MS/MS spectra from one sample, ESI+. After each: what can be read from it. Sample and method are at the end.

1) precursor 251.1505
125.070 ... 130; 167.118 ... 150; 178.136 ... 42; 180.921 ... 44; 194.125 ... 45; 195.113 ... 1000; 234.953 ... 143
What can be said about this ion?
Likely formula C12H18N4O2 ([M+H]+, ion C12H19N4O2+). Class: Carboxylic acids and derivatives. A better scan would help confirm this. Estimated probability 0.74. Elutes at 0.7 min.
Ranked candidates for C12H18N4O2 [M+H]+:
  Cyclo(histidyl-leucyl), CC(C)CC1NC(=O)C(Cc2cnc[nH]2)NC1=O 0.30
  other 0.70
Annotated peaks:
  m/z 125.070 C6H9N2O+
  m/z 167.118 C9H15N2O+
  m/z 195.113 C10H15N2O2+

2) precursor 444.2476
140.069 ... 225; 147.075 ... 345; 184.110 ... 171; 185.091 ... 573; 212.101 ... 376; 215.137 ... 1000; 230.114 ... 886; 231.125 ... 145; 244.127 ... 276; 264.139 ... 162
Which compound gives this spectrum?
Likely formula C19H33N5O7 ([M+H]+, ion C19H34N5O7+). A better scan would help confirm this. Estimated probability 0.84. Elutes at 1.7 min.
Ranked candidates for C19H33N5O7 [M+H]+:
  CC(C)C(NC(=O)C1CCCN1C(=O)C(NC(=O)C(N)CCC(N)=O)C(C)O)C(=O)O (in silico) 0.11
  other 0.89
Annotated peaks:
  m/z 184.110 C13H14N+
  m/z 185.091 C8H13N2O3+
  m/z 230.114 C9H16N3O4+

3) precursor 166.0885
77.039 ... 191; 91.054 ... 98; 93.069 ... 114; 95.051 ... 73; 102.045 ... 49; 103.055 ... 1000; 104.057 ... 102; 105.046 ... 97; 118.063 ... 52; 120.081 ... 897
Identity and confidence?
[M+H]+ of C9H11NO2; best candidate, uncertain: Phenylalanine, NC(Cc1ccccc1)C(=O)O. Estimated probability 0.67. Elutes at 0.7 min.
Ranked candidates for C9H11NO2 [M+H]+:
  Phenylalanine, NC(Cc1ccccc1)C(=O)O 0.67
  other 0.33
Annotated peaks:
  m/z 77.039 C6H5+
  m/z 91.054 C7H7+
  m/z 93.069 C7H9+
  m/z 95.051 C6H7O+
  m/z 103.055 C8H7+
  m/z 118.063 C8H8N+
  m/z 120.081 C8H10N+

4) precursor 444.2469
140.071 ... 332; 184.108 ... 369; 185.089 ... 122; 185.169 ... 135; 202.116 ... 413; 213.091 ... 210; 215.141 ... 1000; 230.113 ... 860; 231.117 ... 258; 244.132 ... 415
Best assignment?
Likely formula C19H33N5O7 ([M+H]+, ion C19H34N5O7+). Estimated probability 0.86. Elutes at 1.7 min.
Ranked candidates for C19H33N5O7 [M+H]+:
  CC(C)C(NC(=O)C1CCCN1C(=O)C(NC(=O)C(N)CCC(N)=O)C(C)O)C(=O)O (in silico) 0.14
  CC(C)C(NC(=O)C1CCCN1C(=O)C(CCC(N)=O)NC(=O)C(N)C(C)O)C(=O)O (in silico) 0.03
  other 0.83
Annotated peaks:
  m/z 140.071 C7H10NO2+
  m/z 184.108 C8H14N3O2+
  m/z 202.116 C8H16N3O3+
  m/z 213.091 C14H13O2+
  m/z 230.113 C9H16N3O4+
  m/z 244.132 C15H18NO2+

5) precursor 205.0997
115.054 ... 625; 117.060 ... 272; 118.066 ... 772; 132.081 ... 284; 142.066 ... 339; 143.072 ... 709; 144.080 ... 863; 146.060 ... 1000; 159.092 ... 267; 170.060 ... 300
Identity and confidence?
[M+H]+ of C11H12N2O2, probably Tryptophan, NC(Cc1c[nH]c2ccccc12)C(=O)O. Class: Indoles and derivatives. Estimated probability 0.71. Elutes at 1.7 min.
Ranked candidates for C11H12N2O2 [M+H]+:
  Tryptophan, NC(Cc1c[nH]c2ccccc12)C(=O)O 0.71
  other 0.29
Annotated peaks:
  m/z 115.054 C9H7+
  m/z 118.066 C8H8N+ (piece *c1c[nH]c2ccccc12)
  m/z 132.081 C9H10N+ (piece *Cc1c[nH]c2ccccc12)
  m/z 142.066 C10H8N+
  m/z 144.080 C10H10N+
  m/z 146.060 C9H8NO+
  m/z 159.092 C10H11N2+ tryptophan immonium
  m/z 170.060 C11H8NO+

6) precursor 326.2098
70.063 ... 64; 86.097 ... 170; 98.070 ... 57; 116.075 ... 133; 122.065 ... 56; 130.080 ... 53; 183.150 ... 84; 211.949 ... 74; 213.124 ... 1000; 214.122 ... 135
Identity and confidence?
Best ion formula, uncertain: C16H28N3O4+. A better scan would help confirm this. Estimated probability 0.67. Elutes at 1.7 min.
Ranked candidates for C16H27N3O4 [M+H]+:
  Ile-Pro-Pro, CCC(C)C(N)C(=O)N1CCCC1C(=O)N1CCCC1C(=O)O 0.24
  Leu-Pro-Pro, CC(C)CC(N)C(=O)N1CCCC1C(=O)N1CCCC1C(=O)O 0.22
  other 0.54
Annotated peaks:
  m/z 86.097 C5H12N+
  m/z 98.070 C4H8N3+
  m/z 183.150 C10H19N2O+
  m/z 213.124 C10H17N2O3+
  m/z 214.122 C14H16NO+

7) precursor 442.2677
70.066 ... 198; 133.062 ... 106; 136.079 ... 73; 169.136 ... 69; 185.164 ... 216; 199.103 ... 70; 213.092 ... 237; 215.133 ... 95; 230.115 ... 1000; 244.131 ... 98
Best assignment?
Likely formula C20H35N5O6 ([M+H]+, ion C20H36N5O6+). A better scan would help confirm this. Estimated probability 0.71. Elutes at 1.7 min.
Ranked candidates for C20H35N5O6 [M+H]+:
  CCC(C)C(N)C(=O)NC(C(=O)N1CCCC1C(=O)NC(CC(N)=O)C(=O)O)C(C)C (in silico) 0.08
  CC(C)CC(N)C(=O)NC(C(=O)N1CCCC1C(=O)NC(CC(N)=O)C(=O)O)C(C)C (in silico) 0.04
  other 0.88
Annotated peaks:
  m/z 70.066 C4H8N+
  m/z 133.062 C4H9N2O3+
  m/z 185.164 C10H21N2O+
  m/z 199.103 C4H15N4O5+
  m/z 213.092 C14H13O2+
  m/z 244.131 C10H18N3O4+

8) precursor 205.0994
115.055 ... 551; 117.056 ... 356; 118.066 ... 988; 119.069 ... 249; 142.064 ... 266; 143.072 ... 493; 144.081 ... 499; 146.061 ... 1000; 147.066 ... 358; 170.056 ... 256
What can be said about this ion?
[M+H]+ of C11H12N2O2, probably Tryptophan, NC(Cc1c[nH]c2ccccc12)C(=O)O. Estimated probability 0.70. Elutes at 1.7 min.
Ranked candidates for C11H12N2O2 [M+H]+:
  Tryptophan, NC(Cc1c[nH]c2ccccc12)C(=O)O 0.70
  other 0.30
Annotated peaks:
  m/z 115.055 C9H7+
  m/z 118.066 C8H8N+ (piece *c1c[nH]c2ccccc12)
  m/z 142.064 C10H8N+
  m/z 144.081 C10H10N+
  m/z 146.061 C9H8NO+

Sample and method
Species: Pseudomonas aeruginosa
MS platform: microTOF LC
Genotype: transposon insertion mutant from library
Strain: PA14
Extract: ethyl acetate/methanol
Project: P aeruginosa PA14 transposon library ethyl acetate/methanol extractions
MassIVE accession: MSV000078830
